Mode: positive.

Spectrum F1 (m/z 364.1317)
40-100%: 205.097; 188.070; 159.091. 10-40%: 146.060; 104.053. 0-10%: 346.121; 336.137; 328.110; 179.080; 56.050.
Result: Tentatively CSCCC(NC=O)C(=O)NC(Cc1c[nH]c2ccccc12)C(=O)O or a related isomer (C17H21N3O4S, [M+H]+). RT = 9.0 min.
Peak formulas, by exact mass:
- 346.121 C17H20N3O3S+ loss of H2O
- 336.137 C16H22N3O3S+ loss of CO
- 328.110 C17H18N3O2S+ loss of 2 H2O
- 205.097 C11H13N2O2+
- 188.070 C11H10NO2+
- 159.091 C10H11N2+
- 146.060 C9H8NO+
- 104.053 C4H10NS+
- 56.050 C3H6N+
Candidates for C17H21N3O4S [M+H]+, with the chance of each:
- CSCCC(NC=O)C(=O)NC(Cc1c[nH]c2ccccc12)C(=O)O 59%
- something else 41%

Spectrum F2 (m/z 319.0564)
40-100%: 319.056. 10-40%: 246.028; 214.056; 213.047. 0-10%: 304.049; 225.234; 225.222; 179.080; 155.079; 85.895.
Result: Candidate ion formulas, none certain: C15H15N2O2S2+, score 0.12. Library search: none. RT = 9.6 min

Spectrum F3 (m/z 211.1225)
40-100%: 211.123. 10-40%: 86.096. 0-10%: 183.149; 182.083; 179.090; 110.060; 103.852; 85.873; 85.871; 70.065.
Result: Likely formula C14H14N2 ([M+H]+, ion C14H15N2+). RT = 8.7 min

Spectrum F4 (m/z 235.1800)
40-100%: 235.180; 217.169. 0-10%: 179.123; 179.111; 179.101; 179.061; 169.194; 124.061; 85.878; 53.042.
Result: Likely formula C14H22N2O ([M+H]+, ion C14H23N2O+). RT = 8.9 min.
Peak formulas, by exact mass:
- 235.180 precursor
- 217.169 C14H21N2+ loss of H2O

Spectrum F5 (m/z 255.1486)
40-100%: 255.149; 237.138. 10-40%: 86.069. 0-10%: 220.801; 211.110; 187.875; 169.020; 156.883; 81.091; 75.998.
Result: Likely formula C16H18N2O ([M+H]+, ion C16H19N2O+). RT = 8.6 min.
Peak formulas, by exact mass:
- 255.149 precursor
- 237.138 C16H17N2+ loss of H2O
Candidates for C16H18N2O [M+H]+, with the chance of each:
- Setoclavine, CN1CC(C)(O)C=C2c3cccc4[nH]cc(c34)CC21 24%
- Cc1cnc(C(O)C2CCc3cccnc32)c(C)c1 5%
- Cc1ccc2c(c1)c1c3n2CC(O)CN=C3CCC1 3%
- something else 68%

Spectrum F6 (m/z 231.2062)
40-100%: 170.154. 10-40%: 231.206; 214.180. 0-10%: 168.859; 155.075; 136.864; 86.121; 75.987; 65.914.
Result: Likely formula C12H26N2O2 ([M+H]+, ion C12H27N2O2+). RT = 9.0 min.
Peak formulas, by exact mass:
- 231.206 precursor
- 214.180 C12H24NO2+ loss of NH3
- 170.154 C10H20NO+ loss of C2H7NO
Candidates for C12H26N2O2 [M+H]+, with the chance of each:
- N-[2-(2-hydroxyethylamino)ethyl]octanamide, CCCCCCCC(=O)NCCNCCO 20%
- something else 80%

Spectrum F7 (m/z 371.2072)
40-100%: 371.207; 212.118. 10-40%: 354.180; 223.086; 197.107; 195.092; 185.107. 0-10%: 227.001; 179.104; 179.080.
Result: Likely formula C20H26N4O3 ([M+H]+, ion C20H27N4O3+). RT = 8.6 min.
Peak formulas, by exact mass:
- 371.207 precursor
- 354.180 C20H24N3O3+ loss of NH3
- 223.086 C14H11N2O+
- 212.118 C13H14N3+
- 197.107 C13H13N2+
- 195.092 C13H11N2+
- 185.107 C12H13N2+
- 179.104 C9H13N3O+•

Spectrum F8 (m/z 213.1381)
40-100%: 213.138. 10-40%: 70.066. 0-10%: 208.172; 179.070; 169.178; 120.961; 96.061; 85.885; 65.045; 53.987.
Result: Likely formula C14H16N2 ([M+H]+, ion C14H17N2+). RT = 9.1 min

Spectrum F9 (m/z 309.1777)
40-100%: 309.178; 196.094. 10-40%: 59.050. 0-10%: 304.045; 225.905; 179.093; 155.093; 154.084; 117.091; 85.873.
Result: Best ion formula, uncertain: C14H26N2NaO4+. RT = 9.0 min.
Peak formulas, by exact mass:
- 309.178 precursor
- 196.094 C8H15NNaO3+
- 154.084 C6H13NNaO2+
- 117.091 C6H13O2+
- 59.050 C3H7O+

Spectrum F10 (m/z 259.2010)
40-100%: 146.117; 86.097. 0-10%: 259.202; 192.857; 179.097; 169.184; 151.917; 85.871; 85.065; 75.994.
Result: Candidate ion formulas, none certain: C13H27N2O3+, score 0.53. Top candidate: [M+H]+ of C13H26N2O3. If C13H27N2O3+: fragment formulas: 146.117 C7H16NO2+, 86.097 C5H12N+, 85.065 C5H9O+. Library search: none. RT = 9.0 min

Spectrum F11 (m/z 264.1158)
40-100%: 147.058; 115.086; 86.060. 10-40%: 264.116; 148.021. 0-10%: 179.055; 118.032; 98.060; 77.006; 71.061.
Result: Candidate ion formulas, none certain: C13H18N3OS+, score 0.87. Top candidate: [M+H]+ of C13H17N3OS. If C13H18N3OS+: assigned ions: 148.021 C8H6NS+, 147.058 C5H11N2OS+, 118.032 C4H8NOS+, 115.086 C5H11N2O+, 98.060 C5H8NO+, 86.060 C4H8NO+. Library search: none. RT = 9.7 min

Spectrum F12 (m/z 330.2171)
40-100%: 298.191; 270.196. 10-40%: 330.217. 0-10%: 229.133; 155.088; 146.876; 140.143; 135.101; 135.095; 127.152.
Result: Mass differences fit CH4O to 298.191, C2H4O2 to 270.196. Candidate ion formulas, none certain: C19H28N3O2+, score 0.56. Top candidate: [M+H]+ of C19H27N3O2. If C19H28N3O2+: peaks explained: 298.191 C18H24N3O+, 270.196 C17H24N3+, 229.133 C14H17N2O+, 140.143 C9H18N+. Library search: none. RT = 9.1 min

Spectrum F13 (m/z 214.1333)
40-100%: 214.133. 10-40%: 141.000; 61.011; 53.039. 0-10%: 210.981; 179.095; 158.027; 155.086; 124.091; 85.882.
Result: Mass differences fit H2O + NH3 to 179.095. Formula: undetermined. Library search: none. RT = 9.0 min

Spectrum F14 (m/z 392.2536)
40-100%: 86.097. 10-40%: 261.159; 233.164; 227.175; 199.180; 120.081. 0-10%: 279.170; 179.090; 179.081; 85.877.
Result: Tentatively Leu-Ile-Phe, CCC(C)C(NC(=O)C(N)CC(C)C)C(=O)NC(Cc1ccccc1)C(=O)O or a related isomer (C21H33N3O4, [M+H]+). RT = 9.0 min.
Peak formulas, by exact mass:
- 279.170 C15H23N2O3+
- 261.159 C15H21N2O2+
- 233.164 C14H21N2O+
- 227.175 C12H23N2O2+
- 199.180 C11H23N2O+
- 179.081 C9H11N2O2+
- 120.081 C8H10N+
- 86.097 C5H12N+
Candidates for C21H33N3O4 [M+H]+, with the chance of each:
- Leu-Leu-Phe, CC(C)CC(N)C(=O)NC(CC(C)C)C(=O)NC(Cc1ccccc1)C(=O)O 14%
- Ile-Leu-Phe, CCC(C)C(N)C(=O)NC(CC(C)C)C(=O)NC(Cc1ccccc1)C(=O)O 5%
- Ile-Ile-Phe, CCC(C)C(N)C(=O)NC(C(=O)NC(Cc1ccccc1)C(=O)O)C(C)CC 4%
- Leu-Ile-Phe, CCC(C)C(NC(=O)C(N)CC(C)C)C(=O)NC(Cc1ccccc1)C(=O)O 3%
- something else 74%

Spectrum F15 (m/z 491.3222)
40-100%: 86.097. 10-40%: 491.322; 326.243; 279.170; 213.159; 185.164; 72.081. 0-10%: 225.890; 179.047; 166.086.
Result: Tentatively CC(C)CC(N)C(=O)NC(CC(C)C)C(=O)NC(C(=O)NC(Cc1ccccc1)C(=O)O)C(C)C or a related isomer (C26H42N4O5, [M+H]+). Likely class: Polypeptides. RT = 9.5 min.
Peak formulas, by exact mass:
- 491.322 precursor
- 326.243 C17H32N3O3+
- 279.170 C15H23N2O3+
- 213.159 C11H21N2O2+
- 185.164 C10H21N2O+
- 86.097 C5H12N+
- 72.081 C4H10N+
Candidates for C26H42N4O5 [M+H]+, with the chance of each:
- CC(C)CC(N)C(=O)NC(C(=O)NC(CC(C)C)C(=O)NC(Cc1ccccc1)C(=O)O)C(C)C (in silico) 6%
- CC(C)CC(N)C(=O)NC(CC(C)C)C(=O)NC(C(=O)NC(Cc1ccccc1)C(=O)O)C(C)C 5%
- something else 89%

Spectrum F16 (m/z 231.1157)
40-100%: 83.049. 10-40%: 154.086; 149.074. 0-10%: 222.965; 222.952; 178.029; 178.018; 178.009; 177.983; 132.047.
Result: Best ion formula, uncertain: C10H19N2O2S+. The call may need more than this one scan. RT = 9.5 min.
Peak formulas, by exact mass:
- 154.086 C8H12NO2+ loss of C2H7NS
- 149.074 C5H13N2OS+ loss of C5H6O
- 132.047 C5H10NOS+ loss of C5H9NO
- 83.049 C5H7O+

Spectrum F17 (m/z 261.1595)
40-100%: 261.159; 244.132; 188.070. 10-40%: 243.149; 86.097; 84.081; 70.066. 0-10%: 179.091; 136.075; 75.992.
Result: Likely formula C15H20N2O2 ([M+H]+, ion C15H21N2O2+). RT = 8.8 min.
Peak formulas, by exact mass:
- 261.159 precursor
- 244.132 C15H18NO2+ loss of NH3
- 243.149 C15H19N2O+ loss of H2O
- 188.070 C11H10NO2+ loss of C4H11N
- 136.075 C8H10NO+
- 86.097 C5H12N+
- 84.081 C5H10N+
- 70.066 C4H8N+

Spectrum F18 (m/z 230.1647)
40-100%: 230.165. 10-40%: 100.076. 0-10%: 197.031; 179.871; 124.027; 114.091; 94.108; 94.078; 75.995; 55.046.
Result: Formula: undetermined. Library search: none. RT = 8.7 min

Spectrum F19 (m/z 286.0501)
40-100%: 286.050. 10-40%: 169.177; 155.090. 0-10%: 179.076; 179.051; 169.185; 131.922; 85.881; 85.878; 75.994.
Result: Ion formula C13H13NNaO3S+; adduct and structure open. This ion alone may not settle the call. RT = 9.2 min

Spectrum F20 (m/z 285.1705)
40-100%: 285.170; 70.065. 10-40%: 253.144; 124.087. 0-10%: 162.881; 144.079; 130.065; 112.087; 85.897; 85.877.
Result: Mass differences fit CH4O to 253.144. Candidate ion formulas, none certain: C16H21N4O+, score 0.82. Top candidate: [M+H]+ of C16H20N4O. If C16H21N4O+: fragments: 253.144 C15H17N4+, 130.065 C9H8N+, 124.087 C6H10N3+, 112.087 C5H10N3+, 70.065 C4H8N+. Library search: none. RT = 9.7 min

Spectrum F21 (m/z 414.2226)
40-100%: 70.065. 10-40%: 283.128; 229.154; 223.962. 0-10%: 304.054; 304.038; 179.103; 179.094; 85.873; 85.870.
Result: Best ion formula, uncertain: C19H32N3O7+. RT = 9.0 min.
Peak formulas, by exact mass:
- 283.128 C13H19N2O5+
- 229.154 C11H21N2O3+
- 179.103 C6H15N2O4+
- 70.065 C4H8N+

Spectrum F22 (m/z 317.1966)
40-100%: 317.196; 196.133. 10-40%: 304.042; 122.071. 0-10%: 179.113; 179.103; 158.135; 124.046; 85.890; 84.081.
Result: Low-mass fragments fit 122.071 C6H8N3+, 84.081 C5H10N+. Candidate ion formulas, none certain: C17H25N4O2+, score 0.14. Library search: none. RT = 9.3 min

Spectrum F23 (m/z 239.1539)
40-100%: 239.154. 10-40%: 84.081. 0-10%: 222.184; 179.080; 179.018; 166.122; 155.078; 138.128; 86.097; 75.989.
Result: Best ion formula, uncertain: C16H19N2+. RT = 9.6 min

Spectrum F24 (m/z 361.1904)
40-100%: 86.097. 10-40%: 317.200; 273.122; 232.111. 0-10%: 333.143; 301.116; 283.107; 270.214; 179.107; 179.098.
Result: Mass differences fit CO2 to 317.200. Low-mass fragments fit 86.097 C5H12N+. Often a marker: 86.097 (leucine or isoleucine immonium); isomers are possible. Candidate ion formulas, none certain: C23H25N2O2+, score 0.24. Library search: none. RT = 8.6 min

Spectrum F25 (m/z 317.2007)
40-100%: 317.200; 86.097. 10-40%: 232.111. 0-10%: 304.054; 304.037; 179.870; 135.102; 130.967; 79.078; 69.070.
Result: Candidate ion formulas, none certain: C22H25N2+, score 0.87. If C22H25N2+: fragment formulas: 232.111 C17H14N+, 86.097 C5H12N+, 69.070 C5H9+. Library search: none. RT = 8.6 min

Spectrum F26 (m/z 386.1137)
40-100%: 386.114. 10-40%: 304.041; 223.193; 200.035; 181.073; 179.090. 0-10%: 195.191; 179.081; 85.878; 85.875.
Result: Ion formula C17H21N3NaO4S+; adduct and structure open. This ion alone may not settle the call. RT = 9.0 min

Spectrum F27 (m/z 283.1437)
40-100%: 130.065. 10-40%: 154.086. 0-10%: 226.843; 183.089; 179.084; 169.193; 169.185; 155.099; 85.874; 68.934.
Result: Likely formula C17H18N2O2 ([M+H]+, ion C17H19N2O2+). RT = 8.8 min.
Peak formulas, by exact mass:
- 154.086 C8H12NO2+
- 130.065 C9H8N+

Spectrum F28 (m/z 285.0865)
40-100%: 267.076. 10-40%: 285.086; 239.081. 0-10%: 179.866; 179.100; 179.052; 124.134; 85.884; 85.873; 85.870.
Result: Likely formula C15H12N2O4 ([M+H]+, ion C15H13N2O4+). RT = 9.4 min.
Peak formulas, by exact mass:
- 285.086 precursor
- 267.076 C15H11N2O3+ loss of H2O
- 239.081 C14H11N2O2+ loss of CH2O2

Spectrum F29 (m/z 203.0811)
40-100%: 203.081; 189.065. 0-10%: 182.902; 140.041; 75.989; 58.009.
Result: Likely formula C11H10N2O2 ([M+H]+, ion C11H11N2O2+). RT = 8.8 min.
Peak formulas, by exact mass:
- 203.081 precursor
- 189.065 C10H9N2O2+ loss of CH2
Candidates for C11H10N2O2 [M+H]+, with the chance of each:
- methyl 5-phenyl-1H-imidazole-2-carboxylate, COC(=O)c1ncc(-c2ccccc2)[nH]1 14%
- methyl 7-ethenylimidazo[1,5-a]pyridine-3-carboxylate, C=Cc1ccn2c(C(=O)OC)ncc2c1 5%
- something else 81%

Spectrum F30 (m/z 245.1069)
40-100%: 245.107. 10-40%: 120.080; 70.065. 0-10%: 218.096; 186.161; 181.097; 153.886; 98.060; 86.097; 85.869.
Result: Mass differences fit HCN to 218.096. Low-mass fragments fit 120.080 C8H10N+, 86.097 C5H12N+, 70.065 C4H8N+. Often a marker: 120.080 (phenylalanine immonium), 70.065 (proline immonium); isomers are possible. Candidate ion formulas, none certain: C17H13N2+, score 0.53. Top candidate: [M+H]+ of C17H12N2. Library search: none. RT = 9.1 min

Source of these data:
Study design: Untargeted comparative metabolomics of C. elegans wild type and hacl-1 alpha-oxidation mutants, including citronellic acid supplementation and cyclopropane-lipid-deficient bacterial diet. These runs are pooled samples used for MS/MS acquisition.
This injection: method: positive ionization, MS/MS, C18 HPLC-HRMS; run type: pooled QC
Data set: Comparative metabolomics with Metaboseek reveals functions of peroxisomal alpha-oxidation in C. elegans
Keywords: metabolomics, C. elegans, alpha-oxidation, beta-oxidation, peroxisome, comparative
MassIVE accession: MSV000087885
